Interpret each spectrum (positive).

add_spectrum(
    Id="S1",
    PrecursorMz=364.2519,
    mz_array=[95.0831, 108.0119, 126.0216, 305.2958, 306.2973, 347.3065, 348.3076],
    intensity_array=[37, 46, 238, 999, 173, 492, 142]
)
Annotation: The ion is C18H38NO4S+. A better scan would help confirm this. Much of the strong signal is not assigned to this ion. RT 7.0 min.

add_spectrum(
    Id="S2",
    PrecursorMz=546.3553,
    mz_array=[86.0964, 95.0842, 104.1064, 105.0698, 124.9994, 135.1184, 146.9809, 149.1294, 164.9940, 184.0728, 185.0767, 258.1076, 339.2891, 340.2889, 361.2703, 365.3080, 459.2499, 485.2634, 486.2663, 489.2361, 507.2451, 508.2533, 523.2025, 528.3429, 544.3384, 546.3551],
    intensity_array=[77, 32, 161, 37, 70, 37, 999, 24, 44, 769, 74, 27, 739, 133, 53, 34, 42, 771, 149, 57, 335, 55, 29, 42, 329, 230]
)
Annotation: The ion is C28H53NO7P+. RT 7.1 min.

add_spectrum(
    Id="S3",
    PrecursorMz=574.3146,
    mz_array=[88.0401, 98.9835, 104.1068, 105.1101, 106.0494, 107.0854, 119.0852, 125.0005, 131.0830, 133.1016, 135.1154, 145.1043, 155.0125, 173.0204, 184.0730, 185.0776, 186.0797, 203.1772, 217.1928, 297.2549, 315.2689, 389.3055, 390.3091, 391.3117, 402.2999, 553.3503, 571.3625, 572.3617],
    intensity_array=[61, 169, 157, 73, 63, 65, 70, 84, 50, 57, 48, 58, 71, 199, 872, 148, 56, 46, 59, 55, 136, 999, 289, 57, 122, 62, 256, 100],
    assignment=["C3H6NO2+", "H4O4P+", "C5H14NO+", "", "C3H8NO3+", "C8H11+", "C9H11+", "C2H6O4P+", "", "C10H13+", "", "", "", "C3H10O6P+", "C5H15NO4P+", "", "", "", "", "", "C22H35O+", "C25H41O3+ (C3H8NO6P lost)", "", "", "C25H40NO3+ (C3H9O6P lost)", "", "", ""]
)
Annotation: Tentatively the lipid LPS 22:4 (C28H48NO9P, [M+H]+). Confidence 0.59. RT 7.1 min.

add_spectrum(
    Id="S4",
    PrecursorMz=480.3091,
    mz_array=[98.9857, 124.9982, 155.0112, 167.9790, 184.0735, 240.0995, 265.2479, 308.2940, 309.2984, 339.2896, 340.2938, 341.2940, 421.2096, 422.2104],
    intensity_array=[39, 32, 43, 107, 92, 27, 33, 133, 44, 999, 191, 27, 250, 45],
    assignment=["", "", "C3H8O5P+", "", "C5H15NO4P+", "", "", "C20H38NO+ (C3H9O6P lost)", "", "C21H39O3+ (C2H8NO4P lost)", "", "", "", ""]
)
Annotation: The ion is C23H47NO7P+. Likely class: Glycerophospholipids. A better scan would help confirm this. Confidence 0.98. RT 7.1 min.

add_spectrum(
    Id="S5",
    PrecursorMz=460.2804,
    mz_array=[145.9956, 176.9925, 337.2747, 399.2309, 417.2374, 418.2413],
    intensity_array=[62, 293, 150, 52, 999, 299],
    assignment=["", "C3H7NaO5P+", "", "", "C19H39NaO6P+ (C2H5N lost)", ""]
)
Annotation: Tentatively the lipid LPE O-16:1 (C21H44NO6P, [M+Na]+). Confidence 0.54. RT 7.1 min.

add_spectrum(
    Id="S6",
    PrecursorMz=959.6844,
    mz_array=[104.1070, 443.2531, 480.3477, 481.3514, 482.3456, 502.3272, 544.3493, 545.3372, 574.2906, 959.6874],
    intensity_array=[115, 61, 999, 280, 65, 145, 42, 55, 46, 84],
    assignment=["C5H14NO+", "", "C31H46NO3+", "", "C27H48NO6+", "C26H49NO6P+", "", "C25H55O8P2+", "C24H50NO10P2+", "precursor"]
)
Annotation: Best ion formula, uncertain: C48H101N2O12P2+. Confidence 0.63. RT 7.2 min.

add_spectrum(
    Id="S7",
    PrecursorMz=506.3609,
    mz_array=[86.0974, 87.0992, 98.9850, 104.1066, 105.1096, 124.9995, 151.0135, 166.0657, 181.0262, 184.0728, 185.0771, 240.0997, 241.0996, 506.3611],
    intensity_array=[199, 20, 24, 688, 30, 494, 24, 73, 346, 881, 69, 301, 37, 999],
    assignment=["", "", "", "C5H14NO+", "", "C2H6O4P+", "", "C12H8N+", "C5H10O5P+", "C5H15NO4P+", "", "C8H19NO5P+", "C12H18O3P+", "precursor"]
)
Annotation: Tentatively the lipid LPC O-18:2 (C26H52NO6P, [M+H]+). Confidence 0.51. RT 7.4 min.

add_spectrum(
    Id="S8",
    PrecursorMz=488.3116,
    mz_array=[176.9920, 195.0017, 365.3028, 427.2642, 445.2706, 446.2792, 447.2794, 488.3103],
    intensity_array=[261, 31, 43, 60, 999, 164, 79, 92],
    assignment=["C3H7NaO5P+", "", "C21H42NaO3+ (C2H6NO3P lost)", "", "C21H43NaO6P+ (C2H5N lost)", "", "", "precursor"]
)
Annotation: Probably LPE O-18:1, C23H48NO6P, as [M+Na]+. Confidence 0.72. RT 7.8 min.

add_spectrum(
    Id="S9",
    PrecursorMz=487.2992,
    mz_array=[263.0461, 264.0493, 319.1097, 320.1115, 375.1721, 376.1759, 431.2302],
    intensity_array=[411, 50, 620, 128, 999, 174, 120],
    assignment=["C13H12O4P+", "", "C17H20O4P+ (C12H24 lost)", "", "C21H28O4P+ (C8H16 lost)", "", ""]
)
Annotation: Tentatively CC(C)(C)c1cc2c(c(C(C)(C)C)c1)OP(=O)(O)Oc1c(cc(C(C)(C)C)cc1C(C)(C)C)C2 (C29H43O4P, [M+H]+). Likely class: Organic phosphoric acids and derivatives. Confidence 0.54. RT 8.0 min.
Chance of each structure for C29H43O4P [M+H]+: CC(C)(C)c1cc2c(c(C(C)(C)C)c1)OP(=O)(O)Oc1c(cc(C(C)(C)C)cc1C(C)(C)C)C2: 0.54 | CC(C)(C)c1ccc2c(C(C)(C)C)c1Cc1c(C(C)(C)C)ccc(c1C(C)(C)C)OP(=O)(O)O2: 0.04 | COP1(=O)Oc2c(cc(C(C)(C)C)cc2C(C)(C)C)-c2cc(C(C)(C)C)cc(C(C)(C)C)c2O1: 0.04 | CC(C)(C)c1cc2c(c(C(C)(C)C)c1)Cc1c(cc(C(C)(C)C)cc1C(C)(C)C)OP(=O)(O)O2: 0.04 | other: 0.34

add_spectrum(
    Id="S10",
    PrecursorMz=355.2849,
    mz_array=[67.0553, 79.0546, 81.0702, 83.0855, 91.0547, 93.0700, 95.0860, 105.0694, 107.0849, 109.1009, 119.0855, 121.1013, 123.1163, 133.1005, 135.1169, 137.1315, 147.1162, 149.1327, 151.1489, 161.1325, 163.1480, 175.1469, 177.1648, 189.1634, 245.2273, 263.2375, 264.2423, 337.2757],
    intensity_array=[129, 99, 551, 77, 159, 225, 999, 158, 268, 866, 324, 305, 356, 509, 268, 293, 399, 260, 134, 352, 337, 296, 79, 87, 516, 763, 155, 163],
    assignment=["", "C6H7+", "C6H9+", "C6H11+", "C7H7+", "C7H9+", "C7H11+", "C8H9+", "C8H11+", "C8H13+", "C9H11+", "C9H13+", "C9H15+", "C10H13+", "C10H15+", "C10H17+", "C11H15+", "C11H17+", "C11H19+", "C12H17+ (C9H22O4 lost)", "C12H19+ (C9H20O4 lost)", "", "", "C14H21+ (C7H18O4 lost)", "C18H29+ (C3H10O4 lost)", "C18H31O+ (C3H8O3 lost)", "", ""]
)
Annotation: Likely formula C21H38O4 ([M+H]+, ion C21H39O4+). Confidence 0.95. RT 8.1 min.

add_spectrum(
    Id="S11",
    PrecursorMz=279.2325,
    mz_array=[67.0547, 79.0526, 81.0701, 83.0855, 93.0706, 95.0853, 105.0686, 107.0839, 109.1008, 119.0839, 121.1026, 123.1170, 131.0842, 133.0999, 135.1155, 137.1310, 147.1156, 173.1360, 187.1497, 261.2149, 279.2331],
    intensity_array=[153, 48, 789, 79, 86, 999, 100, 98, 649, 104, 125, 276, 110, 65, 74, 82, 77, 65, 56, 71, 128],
    assignment=["C5H7+", "", "C6H9+ (C12H22O2 lost)", "C6H11+ (C12H20O2 lost)", "C7H9+ (C11H22O2 lost)", "C7H11+ (C11H20O2 lost)", "", "", "C8H13+ (C10H18O2 lost)", "", "", "C9H15+ (C9H16O2 lost)", "", "", "", "", "", "", "", "", "precursor"]
)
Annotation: Probably FA 18:3, C18H30O2, as [M+H]+. Confidence 0.82. RT 8.1 min.

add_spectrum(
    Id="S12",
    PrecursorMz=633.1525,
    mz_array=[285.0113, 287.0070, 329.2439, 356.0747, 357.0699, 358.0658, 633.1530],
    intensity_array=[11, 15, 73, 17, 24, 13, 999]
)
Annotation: Reads as siloxane background ion. A better scan would help confirm this. Confidence 0.93. RT 9.5 min.

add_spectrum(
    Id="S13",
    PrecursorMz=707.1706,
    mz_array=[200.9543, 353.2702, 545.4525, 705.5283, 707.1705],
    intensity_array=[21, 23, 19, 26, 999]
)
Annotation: Reads as siloxane background ion. A better scan would help confirm this. Confidence 0.93. RT 10.0 min.

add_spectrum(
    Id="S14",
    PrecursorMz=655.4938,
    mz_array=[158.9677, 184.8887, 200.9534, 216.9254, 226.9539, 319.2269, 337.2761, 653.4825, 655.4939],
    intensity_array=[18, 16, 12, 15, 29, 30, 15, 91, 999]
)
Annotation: Best ion formula, uncertain: C39H68NaO6+. A better scan would help confirm this. RT 10.4 min.

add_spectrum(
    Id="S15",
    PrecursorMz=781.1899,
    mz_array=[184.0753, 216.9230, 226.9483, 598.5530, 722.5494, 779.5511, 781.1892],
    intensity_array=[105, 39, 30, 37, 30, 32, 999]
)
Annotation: Reads as siloxane background ion. A better scan would help confirm this. Confidence 0.93. RT 10.5 min.

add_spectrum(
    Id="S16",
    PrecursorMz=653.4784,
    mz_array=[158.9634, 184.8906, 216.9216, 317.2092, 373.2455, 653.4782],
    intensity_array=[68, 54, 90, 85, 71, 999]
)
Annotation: Best ion formula, uncertain: C39H66NaO6+. A better scan would help confirm this. RT 10.5 min.

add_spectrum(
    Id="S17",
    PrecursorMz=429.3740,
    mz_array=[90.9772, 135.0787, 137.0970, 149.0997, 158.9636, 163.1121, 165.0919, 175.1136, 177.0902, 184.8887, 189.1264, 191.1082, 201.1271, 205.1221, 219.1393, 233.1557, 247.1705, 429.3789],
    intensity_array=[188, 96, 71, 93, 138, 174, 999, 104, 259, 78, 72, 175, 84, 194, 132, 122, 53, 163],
    assignment=["", "", "C9H13O+", "", "", "C11H15O+", "C10H13O2+", "", "C11H13O2+", "", "C13H17O+", "", "C14H17O+", "C13H17O2+", "", "", "", ""]
)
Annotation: The ion is C29H49O2+. Likely class: Prenol lipids. A better scan would help confirm this. Confidence 0.94. RT 10.6 min.
Chance of each structure for C29H48O2 [M+H]+: C=C(C)CCCC(C)CCCC(C)CCCC1(C)CCc2c(C)c(O)c(C)c(C)c2O1: 0.30 | C=C(C)C(CCC(C)CCCC(C)C)CCC1(C)CCc2c(C)c(O)c(C)c(C)c2O1: 0.03 | other: 0.67

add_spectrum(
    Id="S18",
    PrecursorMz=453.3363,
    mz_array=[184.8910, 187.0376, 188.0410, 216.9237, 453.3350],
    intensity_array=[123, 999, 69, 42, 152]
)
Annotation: Best ion formula, uncertain: C28H46NaO3+. This ion alone may not settle the call. RT 10.6 min.

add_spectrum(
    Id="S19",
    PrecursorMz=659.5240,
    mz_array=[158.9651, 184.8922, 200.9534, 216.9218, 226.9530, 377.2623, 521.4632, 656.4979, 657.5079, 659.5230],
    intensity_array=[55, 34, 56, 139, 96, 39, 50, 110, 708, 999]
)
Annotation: The ion is C39H72NaO6+. A better scan would help confirm this. RT 10.9 min.

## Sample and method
Source given for the study: food metagenome
Instrument: maXis
Extract: ethanol
Material: food and beverage
Method: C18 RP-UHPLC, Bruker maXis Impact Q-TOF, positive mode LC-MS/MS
Study: Global Foodomics dataset 3500
Keywords: food
